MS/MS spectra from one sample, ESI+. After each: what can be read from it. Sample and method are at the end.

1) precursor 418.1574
strong (>30%): 154.0727 [C5H8N5O+] 286.1151 [C10H16N5O5+ (C5H8O4 lost)] 418.1577 [C15H24N5O9+ precursor]
medium (5-30%): 126.0778 136.0623 [C5H6N5+] 168.0882 [C6H10N5O+] 196.0831 [C7H10N5O2+] 204.0882 [C9H10N5O+] 268.1050 [C10H14N5O4+ (C5H10O5 lost)] 400.1469 [C15H22N5O8+ (H2O lost)]
Assignment: Ion C15H24N5O9+, likely [M+H]+ of C15H23N5O9; structure open. (p = 0.78). RT 483 s. Collision energy 40.

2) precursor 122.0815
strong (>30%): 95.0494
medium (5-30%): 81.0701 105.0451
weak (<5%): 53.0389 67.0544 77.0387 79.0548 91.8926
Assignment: Ion formula probably C4H12NO3+. Some main peaks are unassigned, so the spectrum may be mixed. RT 483 s. Collision energy 40.

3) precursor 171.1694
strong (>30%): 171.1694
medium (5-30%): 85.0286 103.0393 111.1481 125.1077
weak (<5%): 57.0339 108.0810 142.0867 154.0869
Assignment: Mass differences fit C2H4O2 to 111.1481. RT 484 s. Collision energy 40.

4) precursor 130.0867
strong (>30%): 74.0964 [C4H12N+ (C2O2 lost)] 84.0448 [C4H6NO+ (C2H6O lost)] 84.0808 [C5H10N+ (CH2O2 lost)] 101.0696
medium (5-30%): 57.0703 [C4H9+ (C2H3NO2 lost)] 62.8868 84.0634 130.0863 [C6H12NO2+ precursor]
Assignment: Ion C6H12NO2+, likely [M+H]+ of C6H11NO2; structure open. (p = 0.83) The spectrum may be mixed. RT 484 s. Collision energy 40.

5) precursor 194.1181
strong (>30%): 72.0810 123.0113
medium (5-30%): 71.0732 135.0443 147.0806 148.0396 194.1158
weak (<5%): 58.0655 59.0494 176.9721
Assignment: By mass alone: 72.0810 C4H10N+. The spectrum may be mixed. RT 485 s. Collision energy 40.

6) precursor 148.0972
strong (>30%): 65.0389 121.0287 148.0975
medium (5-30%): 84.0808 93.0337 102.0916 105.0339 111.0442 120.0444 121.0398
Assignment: Composition C6H14NO3+; not identified further. Some main peaks are unassigned, so the spectrum may be mixed. RT 485 s. Collision energy 40.

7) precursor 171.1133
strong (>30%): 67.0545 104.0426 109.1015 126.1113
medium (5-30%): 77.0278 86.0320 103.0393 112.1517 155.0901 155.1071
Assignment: Ion C8H15N2O2+, likely [M+H]+ of C8H14N2O2; structure open. Some main peaks are unassigned, so the spectrum may be mixed. The spectrum may be mixed. RT 485 s. Collision energy 40.

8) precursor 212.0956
strong (>30%): 72.0810 [C4H10N+ (C3H8O4S lost)] 90.0916 [C4H12NO+ (C3H6O3S lost)] 125.0071 170.0643
medium (5-30%): 58.0655 [C3H8N+ (C4H10O4S lost)] 59.0495 [C3H7O+ (C4H11NO3S lost)] 88.0756 [C4H10NO+ (C3H8O3S lost)] 123.0112 [C3H7O3S+ (C4H11NO lost)] 124.0143 125.0159
Assignment: Ion C7H18NO4S+, likely [M+H]+ of C7H17NO4S; structure open. Likely class: Organic sulfonic acids and derivatives. (p = 0.74). RT 486 s. Collision energy 40.
Chance of each structure for C7H17NO4S [M+H]+: C[N+](C)(CCO)CCCS(=O)(=O)[O-]: 34%; CCN(CCO)CCCS(=O)(=O)O (in silico): 4%; none of these: 62%

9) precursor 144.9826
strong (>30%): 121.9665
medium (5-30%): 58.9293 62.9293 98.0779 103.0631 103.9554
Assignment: Likely inorganic or metal-containing ion. (p = 0.80). RT 486 s. Collision energy 40.

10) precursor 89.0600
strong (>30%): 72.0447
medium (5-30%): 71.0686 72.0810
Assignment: Composition C4H9O2+; not identified further. May be an in-source fragment. RT 486 s. Collision energy 40.

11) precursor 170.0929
strong (>30%): 96.0684 103.0391 109.0762 [C6H9N2+ (CH3NO2 lost)] 125.1076 170.0930 [C7H12N3O2+ precursor]
medium (5-30%): 97.0761 [C5H9N2+ (C2H3NO2 lost)] 108.0812 111.1482 126.1029 [C6H12N3+ (CO2 lost)] 154.0867
Assignment: Tentatively 3-methylhistidine, Cn1cncc1CC(N)C(=O)O (C7H11N3O2, [M+H]+). Likely class: Carboxylic acids and derivatives. (p = 0.51). RT 487 s. Collision energy 40.
Chance of each structure for C7H11N3O2 [M+H]+: 3-methylhistidine, Cn1cncc1CC(N)C(=O)O: 51%; none of these: 49%

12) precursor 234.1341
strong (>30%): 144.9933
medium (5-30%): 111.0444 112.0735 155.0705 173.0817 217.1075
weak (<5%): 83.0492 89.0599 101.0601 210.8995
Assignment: Composition C10H20NO5+; not identified further. The spectrum may be mixed. RT 487 s. Collision energy 40.

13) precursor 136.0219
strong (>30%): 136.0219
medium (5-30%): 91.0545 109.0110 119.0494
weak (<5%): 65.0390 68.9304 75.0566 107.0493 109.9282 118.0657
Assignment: Ion formula probably C7H6NS+. The spectrum may be mixed. RT 487 s. Collision energy 40.

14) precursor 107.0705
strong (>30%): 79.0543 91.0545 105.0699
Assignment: Ion formula probably C4H11O3+. The call may need more than this one scan. RT 488 s. Collision energy 40.

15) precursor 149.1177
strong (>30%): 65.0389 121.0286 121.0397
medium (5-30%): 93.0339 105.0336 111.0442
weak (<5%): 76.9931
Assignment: Ion formula probably C7H17O3+. The spectrum may be mixed. RT 488 s. Collision energy 40.

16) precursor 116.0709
strong (>30%): 70.0653 [C4H8N+ (CH2O2 lost)] 74.9377 116.0708 [C5H10NO2+ precursor]
medium (5-30%): 92.9479 98.0964
weak (<5%): 74.9276
Assignment: [M+H]+ of C5H9NO2; probably Proline, O=C(O)C1CCCN1 or a near isomer. Likely class: Carboxylic acids and derivatives. (p = 0.85). RT 489 s. Collision energy 40.
Chance of each structure for C5H9NO2 [M+H]+: Proline, O=C(O)C1CCCN1: 47%; none of these: 53%

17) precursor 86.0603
strong (>30%): 86.0603 [C4H8NO+ precursor]
medium (5-30%): 69.0338 [C4H5O+ (NH3 lost)]
weak (<5%): 57.0338 [C3H5O+ (CH3N lost)] 58.0655 [C3H8N+ (CO lost)]
Assignment: Ion C4H8NO+, likely [M+H]+ of C4H7NO; structure open. This scan alone may not settle the call. (p = 0.83). RT 489 s. Collision energy 40.
Chance of each structure for C4H7NO [M+H]+: Methacrylamide, C=C(C)C(N)=O: 8%; 2-(aminomethyl)prop-2-enal, C=C(C=O)CN: 3%; cyclopropanecarboxamide, NC(=O)C1CC1: 3%; 3-ethenyloxiran-2-amine, C=CC1OC1N: 3%; none of these: 83%

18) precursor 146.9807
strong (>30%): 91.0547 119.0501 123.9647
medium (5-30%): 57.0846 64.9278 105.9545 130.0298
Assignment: Likely inorganic or metal-containing ion. This scan alone may not settle the call. (p = 0.78). RT 489 s. Collision energy 40.

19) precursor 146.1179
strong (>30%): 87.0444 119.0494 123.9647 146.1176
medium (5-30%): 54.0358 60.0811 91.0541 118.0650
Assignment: Tentatively Acetylcholine, CC(=O)OCC[N+](C)(C)C (C7H16NO2, [M]+). RT 489 s. Collision energy 40.

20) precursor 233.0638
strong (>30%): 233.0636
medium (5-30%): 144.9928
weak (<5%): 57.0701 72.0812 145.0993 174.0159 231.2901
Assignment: Not annotated. RT 489 s. Collision energy 40.

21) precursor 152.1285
strong (>30%): 59.0495 [C3H7O+ (C3H11NO2 lost)] 73.0650 [C4H9O+ (C2H9NO2 lost)] 89.0599 [C4H9O2+ (C2H9NO lost)] 135.1019 [C6H15O3+ (NH3 lost)]
medium (5-30%): 90.0634 95.0851 117.0912 [C6H13O2+ (H2O + NH3 lost)]
weak (<5%): 59.9292 79.9394 124.0991
Assignment: Tentatively 2-(2-Ethoxyethoxy)ethanol, CCOCCOCCO or a related isomer (C6H14O3, [M+NH4]+). Likely class: Organooxygen compounds. (p = 0.52). RT 490 s. Collision energy 40.
Chance of each structure for C6H14O3 [M+NH4]+: 2-(2-Ethoxyethoxy)ethanol, CCOCCOCCO: 47%; none of these: 53%

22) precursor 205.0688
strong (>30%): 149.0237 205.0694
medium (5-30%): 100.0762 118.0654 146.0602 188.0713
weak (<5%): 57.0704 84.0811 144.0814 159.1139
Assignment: Ion formula probably C6H14NaO6+. RT 490 s. Collision energy 40.

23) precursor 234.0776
strong (>30%): 144.9934 [C3H6NaO3S+ (C4H11NO lost)] 234.0776 [C7H17NNaO4S+ precursor]
medium (5-30%): 112.0736 [C4H11NNaO+ (C3H6O3S lost)] 217.1074
weak (<5%): 83.0492 111.0441 [C6H7O2+ (CH10NNaO2S lost)] 155.0704 173.0815 174.1131 187.8832
Assignment: Ion C7H17NNaO4S+, likely [M+Na]+ of C7H17NO4S; structure open. Likely class: Organic sulfonic acids and derivatives. (p = 0.76). RT 490 s. Collision energy 40.
Chance of each structure for C7H17NO4S [M+Na]+: C[N+](C)(CCO)CCCS(=O)(=O)[O-]: 35%; none of these: 65%

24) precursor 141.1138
strong (>30%): 85.0762 [C4H9N2+ (C2H4N2 lost)] 112.0870 [C5H10N3+ (CH3N lost)] 141.1139 [C6H13N4+ precursor]
medium (5-30%): 98.0712 [C4H8N3+ (C2H5N lost)] 108.1129 117.9693
Assignment: Tentatively Methenamine, C1N2CN3CN1CN(C2)C3 (C6H12N4, [M+H]+). (p = 0.69). RT 491 s. Collision energy 40.
Chance of each structure for C6H12N4 [M+H]+: Methenamine, C1N2CN3CN1CN(C2)C3: 69%; 1,3,5,7-tetrazatricyclo[5.1.1.13,5]decane, C1N2CN1CN1CN(C1)C2: 7%; 2-imidazolidin-2-ylideneimidazolidine, C1CNC(=C2NCCN2)N1: 3%; none of these: 21%

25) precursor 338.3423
strong (>30%): 338.3420 [C22H44NO+ precursor]
medium (5-30%): 55.0546 [C4H7+] 57.0703 [C4H9+] 69.0701 [C5H9+] 81.0697 [C6H9+] 83.0857 [C6H11+] 95.0857 [C7H11+] 97.1016 [C7H13+] 303.3046 [C22H39+ (H2O + NH3 lost)] 321.3156 [C22H41O+ (NH3 lost)]
Assignment: Ion C22H44NO+, likely [M+H]+ of C22H43NO; structure open. Likely class: Fatty Acyls. (p = 0.93). RT 491 s. Collision energy 40.

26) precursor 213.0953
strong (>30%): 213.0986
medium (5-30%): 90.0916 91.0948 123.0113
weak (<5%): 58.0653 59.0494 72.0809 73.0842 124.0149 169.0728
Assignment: By mass alone: 90.0916 C4H12NO+, 59.0494 C3H7O+, 58.0653 C3H8N+. The spectrum may be mixed. RT 491 s. Collision energy 40.

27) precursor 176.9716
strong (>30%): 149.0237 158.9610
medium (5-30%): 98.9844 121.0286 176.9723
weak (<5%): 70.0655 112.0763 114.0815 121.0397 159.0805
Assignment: Ion formula probably CH7O6P2+. The call may need more than this one scan. Some main peaks are unassigned, so the spectrum may be mixed. The spectrum may be mixed. RT 491 s. Collision energy 40.

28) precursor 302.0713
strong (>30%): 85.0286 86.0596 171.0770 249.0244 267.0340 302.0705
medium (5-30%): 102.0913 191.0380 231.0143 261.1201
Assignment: Mass differences fit H2O + NH3 to 267.0340. By mass alone: 85.0286 C4H5O2+. RT 492 s. Collision energy 40.

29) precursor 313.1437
strong (>30%): 91.0545 [C7H7+] 149.0238 [C8H5O3+ (C11H16O lost)]
medium (5-30%): 193.1340
weak (<5%): 56.0499 65.0388 105.0450 148.1125 165.1396 176.1080 239.1404
Assignment: [M+H]+ of C19H20O4; probably Benzyl butyl phthalate, CCCCOC(=O)c1ccccc1C(=O)OCc1ccccc1 or a near isomer. Likely class: Benzene and substituted derivatives. (p = 0.86). RT 492 s. Collision energy 40.
Chance of each structure for C19H20O4 [M+H]+: Benzyl butyl phthalate, CCCCOC(=O)c1ccccc1C(=O)OCc1ccccc1: 86%; none of these: 14%

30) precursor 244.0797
strong (>30%): 203.0531 [C6H12NaO6+ (C2H3N lost)]
medium (5-30%): 198.1124 226.1080
weak (<5%): 91.0545 117.0706 131.0860 141.0917 203.0309 216.1388 226.1801
Assignment: Ion formula probably C8H15NNaO6+. Another ion of the same compound would help confirm this. (p = 0.87). RT 492 s. Collision energy 40.

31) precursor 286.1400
strong (>30%): 70.0654 [C4H8N+] 86.0602 [C4H8NO+] 189.0875 [C7H13N2O4+ (C5H7NO lost)] 286.1412 [C12H20N3O5+ precursor]
medium (5-30%): 154.0734
weak (<5%): 58.0656 68.0498 [C4H6N+] 114.0550 [C5H8NO2+ (C7H12N2O3 lost)] 126.0774 142.0510
Assignment: [M+H]+ of C12H19N3O5; probably O=C(O)CNC(=O)C1CC(O)CN1C(=O)C1CCCN1 or a near isomer. Likely class: Carboxylic acids and derivatives. (p = 0.71). RT 493 s. Collision energy 40.
Chance of each structure for C12H19N3O5 [M+H]+: O=C(O)CNC(=O)C1CC(O)CN1C(=O)C1CCCN1: 71%; none of these: 29%

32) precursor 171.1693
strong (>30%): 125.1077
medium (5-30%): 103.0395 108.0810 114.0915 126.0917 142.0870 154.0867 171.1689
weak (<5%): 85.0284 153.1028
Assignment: Unassigned. The spectrum may be mixed. RT 494 s. Collision energy 40.

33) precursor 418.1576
strong (>30%): 154.0727 [C5H8N5O+] 286.1154 [C10H16N5O5+ (C5H8O4 lost)] 418.1569 [C15H24N5O9+ precursor]
medium (5-30%): 72.0812 [C4H10N+] 126.0778 196.0842 [C7H10N5O2+] 227.7410 304.2172 328.1261 [C12H18N5O6+ (C3H6O3 lost)] 400.1451
Assignment: Ion C15H24N5O9+, likely [M+H]+ of C15H23N5O9; structure open. (p = 0.78). RT 494 s. Collision energy 40.

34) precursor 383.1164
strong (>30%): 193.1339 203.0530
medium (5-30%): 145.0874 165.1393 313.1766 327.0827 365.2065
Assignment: Ion formula probably C12H24NaO12+. This scan alone may not settle the call. Some main peaks are unassigned, so the spectrum may be mixed. RT 494 s. Collision energy 40.

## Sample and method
Mass spectrometer: Thermo Q Exactive HF-X Orbitrap
Sample metadata: method: positive ion data-dependent MS/MS; run type: pooled QC; material: Blood (serum); chromatography: HILIC; SeQuant ZIC- pHILIC (150 x 2.1mm,5um)
Dataset: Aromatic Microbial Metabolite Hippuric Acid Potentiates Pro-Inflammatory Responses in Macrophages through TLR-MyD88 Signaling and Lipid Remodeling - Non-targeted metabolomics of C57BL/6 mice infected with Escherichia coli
